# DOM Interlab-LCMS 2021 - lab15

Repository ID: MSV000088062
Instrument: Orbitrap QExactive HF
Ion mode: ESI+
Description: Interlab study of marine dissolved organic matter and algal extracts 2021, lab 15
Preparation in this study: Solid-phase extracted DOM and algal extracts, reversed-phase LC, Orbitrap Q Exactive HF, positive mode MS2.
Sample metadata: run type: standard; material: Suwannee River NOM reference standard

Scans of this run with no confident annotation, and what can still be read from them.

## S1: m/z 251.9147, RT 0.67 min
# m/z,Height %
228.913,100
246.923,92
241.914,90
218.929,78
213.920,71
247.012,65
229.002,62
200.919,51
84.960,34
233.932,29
Likely inorganic or metal-containing ion. Estimated probability 0.65.

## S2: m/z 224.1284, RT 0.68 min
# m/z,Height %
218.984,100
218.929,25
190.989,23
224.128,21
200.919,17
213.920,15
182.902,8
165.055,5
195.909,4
Ion formula C12H18NO3+; adduct and structure open. A better scan would help confirm this. Much of the strong signal is not assigned to this ion.

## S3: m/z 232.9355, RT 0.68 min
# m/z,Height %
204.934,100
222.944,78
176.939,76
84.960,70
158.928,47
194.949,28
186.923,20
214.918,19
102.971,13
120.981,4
Likely inorganic or metal-containing ion. Estimated probability 0.80.

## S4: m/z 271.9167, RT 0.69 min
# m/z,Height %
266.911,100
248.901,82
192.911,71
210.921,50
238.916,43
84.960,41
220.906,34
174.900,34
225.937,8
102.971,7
Likely inorganic or metal-containing ion. Estimated probability 0.80.

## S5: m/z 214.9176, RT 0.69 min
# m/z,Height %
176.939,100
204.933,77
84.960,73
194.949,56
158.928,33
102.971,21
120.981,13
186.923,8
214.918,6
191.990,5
Likely inorganic or metal-containing ion. Estimated probability 0.80.

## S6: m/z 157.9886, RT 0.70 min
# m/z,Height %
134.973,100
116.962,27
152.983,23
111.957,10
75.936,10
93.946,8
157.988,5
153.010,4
Likely inorganic or metal-containing ion. Estimated probability 0.80.

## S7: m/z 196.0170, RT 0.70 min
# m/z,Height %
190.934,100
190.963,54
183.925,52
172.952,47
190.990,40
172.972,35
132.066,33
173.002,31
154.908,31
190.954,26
Likely inorganic or metal-containing ion. Estimated probability 0.65.

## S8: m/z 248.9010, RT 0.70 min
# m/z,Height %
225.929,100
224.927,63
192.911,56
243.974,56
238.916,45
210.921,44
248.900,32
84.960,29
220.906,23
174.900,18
Likely inorganic or metal-containing ion. Estimated probability 0.65.

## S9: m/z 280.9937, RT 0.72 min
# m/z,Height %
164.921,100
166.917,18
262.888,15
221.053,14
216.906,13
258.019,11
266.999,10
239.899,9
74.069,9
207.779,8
Likely inorganic or metal-containing ion. Estimated probability 0.65.

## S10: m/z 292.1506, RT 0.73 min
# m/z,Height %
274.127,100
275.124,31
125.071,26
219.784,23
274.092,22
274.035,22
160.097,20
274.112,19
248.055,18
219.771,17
Losses from the precursor: NH3 to 275.124. Low-mass fragments fit 125.071 C6H9N2O+.

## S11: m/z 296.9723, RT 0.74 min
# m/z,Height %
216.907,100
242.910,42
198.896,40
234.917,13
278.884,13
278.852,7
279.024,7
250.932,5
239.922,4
Likely inorganic or metal-containing ion. Estimated probability 0.65.

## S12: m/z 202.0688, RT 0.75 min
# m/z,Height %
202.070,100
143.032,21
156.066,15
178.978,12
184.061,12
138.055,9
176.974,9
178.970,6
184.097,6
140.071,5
Tentative composition C6H13NNaO5+.

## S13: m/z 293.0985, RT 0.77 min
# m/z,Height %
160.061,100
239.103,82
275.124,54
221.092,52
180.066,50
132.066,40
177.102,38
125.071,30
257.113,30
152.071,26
Tentatively EDTA, O=C(O)CN(CCN(CC(=O)O)CC(=O)O)CC(=O)O (C10H16N2O8, [M+H]+). Likely class: Carboxylic acids and derivatives. Estimated probability 0.62.
Structure candidates for C10H16N2O8 [M+H]+, most likely first: 0.62 EDTA, O=C(O)CN(CCN(CC(=O)O)CC(=O)O)CC(=O)O; 0.05 EDDS, O=C(O)CC(NCCNC(CC(=O)O)C(=O)O)C(=O)O; 0.33 none of these
Peak formulas, by exact mass: 125.071: C6H9N2O+; 132.066: C5H10NO3+; 152.071: C8H10NO2+; 160.061: C6H10NO4+; 180.066: C9H10NO3+

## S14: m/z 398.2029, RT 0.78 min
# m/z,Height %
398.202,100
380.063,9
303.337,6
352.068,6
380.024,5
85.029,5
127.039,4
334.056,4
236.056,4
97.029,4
Low-mass fragments fit 127.039 C6H7O3+, 97.029 C5H5O2+, 85.029 C4H5O2+.

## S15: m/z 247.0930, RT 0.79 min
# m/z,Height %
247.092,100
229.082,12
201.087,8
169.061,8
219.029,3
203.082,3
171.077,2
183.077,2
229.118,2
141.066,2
Tentative composition C9H15N2O6+. Estimated probability 0.80.
Peak formulas, by exact mass: 141.066: C6H9N2O2+; 169.061: C7H9N2O3+ (loss of C2H6O3); 171.077: C7H11N2O3+ (loss of C2H4O3); 183.077: C8H11N2O3+ (loss of CH2O2 + H2O); 201.087: C8H13N2O4+ (loss of CH2O2); 247.092: C9H15N2O6+ precursor
